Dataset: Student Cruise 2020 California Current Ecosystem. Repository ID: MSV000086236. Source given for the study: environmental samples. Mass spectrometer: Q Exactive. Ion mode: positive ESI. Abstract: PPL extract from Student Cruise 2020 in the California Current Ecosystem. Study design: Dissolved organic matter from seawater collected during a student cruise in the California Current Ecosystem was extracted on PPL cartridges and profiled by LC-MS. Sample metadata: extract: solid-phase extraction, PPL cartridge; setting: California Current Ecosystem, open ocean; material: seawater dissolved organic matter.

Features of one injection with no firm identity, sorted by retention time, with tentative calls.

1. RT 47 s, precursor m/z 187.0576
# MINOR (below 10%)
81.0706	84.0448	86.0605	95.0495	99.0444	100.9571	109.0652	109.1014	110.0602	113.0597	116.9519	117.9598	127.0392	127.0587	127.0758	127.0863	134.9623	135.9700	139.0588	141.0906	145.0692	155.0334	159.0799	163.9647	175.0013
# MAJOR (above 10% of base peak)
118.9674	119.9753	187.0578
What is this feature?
Ion formula probably C6H12NaO5+.

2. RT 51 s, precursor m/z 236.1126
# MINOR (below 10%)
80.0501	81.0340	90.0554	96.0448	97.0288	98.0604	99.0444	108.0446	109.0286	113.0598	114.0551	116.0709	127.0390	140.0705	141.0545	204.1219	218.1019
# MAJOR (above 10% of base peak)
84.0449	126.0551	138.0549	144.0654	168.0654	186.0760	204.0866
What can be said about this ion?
Likely Methyl 2-acetamido-2-deoxy-glucopyranoside, COC1OC(CO)C(O)C(O)C1NC(C)=O or a close isomer (C9H17NO6, [M+H]+). Class: Organooxygen compounds. Confidence 0.78.
Peak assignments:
84.0449: C4H6NO+
96.0448: C5H6NO+
97.0288: C5H5O2+
98.0604: C5H8NO+
126.0551: C6H8NO2+
138.0549: C7H8NO2+ loss of C2H10O4
144.0654: C6H10NO3+ loss of C3H8O3
168.0654: C8H10NO3+ loss of CH8O3
186.0760: C8H12NO4+ loss of CH6O2
204.0866: C8H14NO5+ loss of CH4O

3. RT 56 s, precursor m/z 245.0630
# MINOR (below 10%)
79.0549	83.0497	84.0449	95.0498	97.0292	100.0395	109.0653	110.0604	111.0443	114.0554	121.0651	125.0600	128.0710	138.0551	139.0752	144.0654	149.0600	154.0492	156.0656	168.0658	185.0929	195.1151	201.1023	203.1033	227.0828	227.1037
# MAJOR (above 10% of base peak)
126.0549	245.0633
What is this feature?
Ion formula probably C8H14NaO7+. This ion alone may not settle the call.
